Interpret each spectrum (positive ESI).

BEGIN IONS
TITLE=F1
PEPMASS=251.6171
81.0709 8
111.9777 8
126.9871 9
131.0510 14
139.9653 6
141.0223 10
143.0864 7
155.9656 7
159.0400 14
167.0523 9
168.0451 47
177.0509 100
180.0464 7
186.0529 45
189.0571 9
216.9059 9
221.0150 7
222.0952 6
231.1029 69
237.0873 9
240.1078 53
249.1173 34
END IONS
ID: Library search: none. No confident formula. Retention time: 10.0 min.

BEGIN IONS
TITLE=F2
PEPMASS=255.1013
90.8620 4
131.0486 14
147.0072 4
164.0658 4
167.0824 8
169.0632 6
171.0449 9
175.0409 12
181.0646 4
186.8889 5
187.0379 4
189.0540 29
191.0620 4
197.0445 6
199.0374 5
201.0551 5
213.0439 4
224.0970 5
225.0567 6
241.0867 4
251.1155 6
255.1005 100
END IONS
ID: Ion formula C16H15O3+; adduct and structure open. Retention time: 10.0 min.

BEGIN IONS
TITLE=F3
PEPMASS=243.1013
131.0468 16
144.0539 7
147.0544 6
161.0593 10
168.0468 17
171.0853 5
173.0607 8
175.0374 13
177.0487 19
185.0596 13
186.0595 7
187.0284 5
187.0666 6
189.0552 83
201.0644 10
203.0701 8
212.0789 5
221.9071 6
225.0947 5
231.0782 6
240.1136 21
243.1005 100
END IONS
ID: C15H15O3+; most likely C15H14O3 as [M+H]+. No structure assigned. Likely class: Coumarins and derivatives. Confidence 0.80. Retention time: 10.0 min.
Peak formulas, by exact mass: 243.1005 precursor | 203.0701 C12H11O3+ | 189.0552 C11H9O3+ | 185.0596 C12H9O2+ | 175.0374 C10H7O3+ | 173.0607 C11H9O2+ | 161.0593 C10H9O2+

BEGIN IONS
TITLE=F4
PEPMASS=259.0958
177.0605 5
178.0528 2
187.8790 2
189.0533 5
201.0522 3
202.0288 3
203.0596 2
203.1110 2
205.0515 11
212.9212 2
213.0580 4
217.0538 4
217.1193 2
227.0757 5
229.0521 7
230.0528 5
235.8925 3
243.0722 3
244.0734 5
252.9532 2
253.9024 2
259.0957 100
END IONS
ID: Ion formula probably C15H15O4+. Retention time: 10.0 min.

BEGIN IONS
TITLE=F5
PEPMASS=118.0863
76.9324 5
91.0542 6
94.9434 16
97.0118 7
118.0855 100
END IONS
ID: Ion formula probably C5H12NO2+. Retention time: 10.0 min.

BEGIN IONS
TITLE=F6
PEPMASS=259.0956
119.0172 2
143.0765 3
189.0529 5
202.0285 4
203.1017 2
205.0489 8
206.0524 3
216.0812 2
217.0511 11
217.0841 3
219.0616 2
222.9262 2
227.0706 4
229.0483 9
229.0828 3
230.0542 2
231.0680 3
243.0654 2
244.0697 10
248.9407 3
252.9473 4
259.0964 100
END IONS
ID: C15H15O4+; most likely C15H14O4 as [M+H]+. No structure assigned. Retention time: 10.0 min.

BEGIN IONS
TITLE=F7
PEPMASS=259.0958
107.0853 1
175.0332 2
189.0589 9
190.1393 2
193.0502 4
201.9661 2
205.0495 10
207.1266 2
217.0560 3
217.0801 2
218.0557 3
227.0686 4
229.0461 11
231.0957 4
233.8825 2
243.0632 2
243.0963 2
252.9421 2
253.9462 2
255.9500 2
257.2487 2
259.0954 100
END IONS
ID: Ion formula C15H15O4+; adduct and structure open. A better scan would help confirm this. Retention time: 10.1 min.

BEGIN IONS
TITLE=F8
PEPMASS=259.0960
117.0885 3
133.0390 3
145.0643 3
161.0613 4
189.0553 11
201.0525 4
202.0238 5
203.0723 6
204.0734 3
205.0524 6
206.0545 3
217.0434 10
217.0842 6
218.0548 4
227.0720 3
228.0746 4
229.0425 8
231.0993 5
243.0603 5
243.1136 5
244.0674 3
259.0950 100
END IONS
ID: Ion formula probably C15H15O4+. Retention time: 10.1 min.

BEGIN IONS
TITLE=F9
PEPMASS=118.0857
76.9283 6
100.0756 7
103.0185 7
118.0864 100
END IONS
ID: Ion formula C5H12NO2+; adduct and structure open. Retention time: 10.1 min.

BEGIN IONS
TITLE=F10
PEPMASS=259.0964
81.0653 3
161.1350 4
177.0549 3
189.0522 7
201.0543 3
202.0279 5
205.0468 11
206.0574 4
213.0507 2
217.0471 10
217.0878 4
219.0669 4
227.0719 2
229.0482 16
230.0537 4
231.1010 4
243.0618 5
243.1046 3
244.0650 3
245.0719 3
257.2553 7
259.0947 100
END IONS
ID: Ion formula C15H15O4+; adduct and structure open. Retention time: 10.1 min.

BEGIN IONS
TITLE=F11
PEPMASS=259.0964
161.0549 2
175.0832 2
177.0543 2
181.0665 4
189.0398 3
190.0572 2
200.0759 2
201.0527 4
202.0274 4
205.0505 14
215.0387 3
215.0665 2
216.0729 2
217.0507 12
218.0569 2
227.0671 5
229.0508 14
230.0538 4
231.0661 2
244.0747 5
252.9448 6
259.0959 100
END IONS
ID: C15H15O4+; most likely C15H14O4 as [M+H]+. No structure assigned. Confidence 0.76. Retention time: 10.1 min.
Peak formulas, by exact mass: 259.0959 precursor | 231.0661 C13H11O4+ | 229.0508 C13H9O4+ | 217.0507 C12H9O4+ | 205.0505 C11H9O4+ | 201.0527 C12H9O3+ | 177.0543 C10H9O3+

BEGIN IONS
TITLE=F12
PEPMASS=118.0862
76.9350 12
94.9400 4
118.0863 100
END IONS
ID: Ion formula C5H12NO2+; adduct and structure open. A better scan would help confirm this. Retention time: 10.2 min.

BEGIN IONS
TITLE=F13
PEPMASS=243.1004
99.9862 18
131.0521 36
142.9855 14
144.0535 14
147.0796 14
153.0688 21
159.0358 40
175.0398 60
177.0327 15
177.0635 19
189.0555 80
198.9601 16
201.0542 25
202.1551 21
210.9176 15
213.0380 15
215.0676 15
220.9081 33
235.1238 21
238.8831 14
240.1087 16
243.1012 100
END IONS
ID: Ion formula probably C15H15O3+. A better scan would help confirm this. Retention time: 10.2 min.

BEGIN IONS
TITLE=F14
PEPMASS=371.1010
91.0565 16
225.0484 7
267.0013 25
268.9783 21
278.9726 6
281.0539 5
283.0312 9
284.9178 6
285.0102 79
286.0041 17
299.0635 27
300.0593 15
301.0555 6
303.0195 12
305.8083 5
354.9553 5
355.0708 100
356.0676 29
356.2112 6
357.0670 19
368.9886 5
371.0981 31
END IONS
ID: Reads as siloxane background ion. Confidence 0.95. Retention time: 10.2 min.

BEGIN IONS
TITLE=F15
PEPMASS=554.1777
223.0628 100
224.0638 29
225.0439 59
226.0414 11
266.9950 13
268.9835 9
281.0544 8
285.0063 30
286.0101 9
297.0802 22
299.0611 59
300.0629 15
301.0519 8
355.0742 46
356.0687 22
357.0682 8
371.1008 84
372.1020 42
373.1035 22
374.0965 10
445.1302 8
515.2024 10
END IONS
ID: Reads as siloxane background ion. Confidence 0.95. Retention time: 10.2 min.

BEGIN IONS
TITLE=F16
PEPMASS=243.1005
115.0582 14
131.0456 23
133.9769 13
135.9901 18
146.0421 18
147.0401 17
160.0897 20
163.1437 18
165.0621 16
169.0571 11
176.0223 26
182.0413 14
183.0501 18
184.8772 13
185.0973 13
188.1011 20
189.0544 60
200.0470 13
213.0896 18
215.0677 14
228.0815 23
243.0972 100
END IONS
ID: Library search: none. No confident formula. Mass differences fit C2H4 to 215.0677, CH2O to 213.0896, SO3 to 163.1437. Retention time: 10.3 min.

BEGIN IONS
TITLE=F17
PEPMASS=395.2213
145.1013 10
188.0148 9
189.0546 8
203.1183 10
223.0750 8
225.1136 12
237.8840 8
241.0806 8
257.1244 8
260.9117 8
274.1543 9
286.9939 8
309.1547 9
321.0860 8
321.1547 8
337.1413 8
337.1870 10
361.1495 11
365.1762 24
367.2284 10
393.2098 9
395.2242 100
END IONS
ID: Ion formula probably C25H31O4+. A better scan would help confirm this. Retention time: 10.3 min.

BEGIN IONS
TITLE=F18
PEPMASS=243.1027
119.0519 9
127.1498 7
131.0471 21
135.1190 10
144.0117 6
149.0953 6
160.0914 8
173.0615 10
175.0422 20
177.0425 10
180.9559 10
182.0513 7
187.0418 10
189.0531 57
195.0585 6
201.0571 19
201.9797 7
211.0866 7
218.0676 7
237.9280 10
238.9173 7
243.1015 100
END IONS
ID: Ion formula probably C15H15O3+. Retention time: 10.3 min.

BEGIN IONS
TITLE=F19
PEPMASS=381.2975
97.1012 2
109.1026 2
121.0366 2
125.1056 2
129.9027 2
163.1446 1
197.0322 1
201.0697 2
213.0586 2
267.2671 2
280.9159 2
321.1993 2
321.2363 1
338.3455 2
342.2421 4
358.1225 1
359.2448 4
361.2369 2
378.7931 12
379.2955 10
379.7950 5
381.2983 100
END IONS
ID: Ion formula C21H42NaO4+; adduct and structure open. Another ion of the same compound would help confirm this. Retention time: 10.4 min.

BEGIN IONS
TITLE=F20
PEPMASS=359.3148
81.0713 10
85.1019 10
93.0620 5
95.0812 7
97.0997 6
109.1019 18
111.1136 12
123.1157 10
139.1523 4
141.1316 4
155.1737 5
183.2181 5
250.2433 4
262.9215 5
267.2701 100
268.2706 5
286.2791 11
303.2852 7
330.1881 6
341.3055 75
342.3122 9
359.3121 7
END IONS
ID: A weak lead: MG 18:0, C21H42O4, [M+H]+. Confidence 0.64. Retention time: 10.4 min.
Peak formulas, by exact mass: 359.3121 precursor | 341.3055 C21H41O3+ | 267.2701 C18H35O+ | 123.1157 C9H15+ | 109.1019 C8H13+ | 97.0997 C7H13+ | 85.1019 C6H13+ | 81.0713 C6H9+

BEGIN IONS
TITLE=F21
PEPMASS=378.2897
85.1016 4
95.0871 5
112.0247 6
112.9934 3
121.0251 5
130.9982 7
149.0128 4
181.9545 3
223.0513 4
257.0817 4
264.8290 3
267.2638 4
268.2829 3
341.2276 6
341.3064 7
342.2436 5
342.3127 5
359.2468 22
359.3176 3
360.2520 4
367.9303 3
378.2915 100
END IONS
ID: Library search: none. No confident formula. Mass differences fit HCl to 342.3127. Fragments with one fitting formula: 85.1016 C6H13+. Retention time: 10.4 min.

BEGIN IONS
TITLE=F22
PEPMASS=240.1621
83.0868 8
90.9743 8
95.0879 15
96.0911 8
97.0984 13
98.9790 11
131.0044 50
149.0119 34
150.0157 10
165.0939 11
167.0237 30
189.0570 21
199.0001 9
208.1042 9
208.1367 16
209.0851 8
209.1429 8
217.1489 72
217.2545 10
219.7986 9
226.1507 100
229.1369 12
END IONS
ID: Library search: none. No confident formula. Mass differences fit CH4O to 208.1367. Fragments with one fitting formula: 83.0868 C6H11+. Retention time: 10.4 min.

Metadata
Source: Citrus sinensis
MS platform: maXis 4G
Preparation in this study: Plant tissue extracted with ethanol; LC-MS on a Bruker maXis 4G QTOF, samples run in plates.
Hlb disease rating: 1.5
Health: Survivor
Genotype: rootstock: Sour Orange
Material: Roots
Strain: Parson Brown
Dataset: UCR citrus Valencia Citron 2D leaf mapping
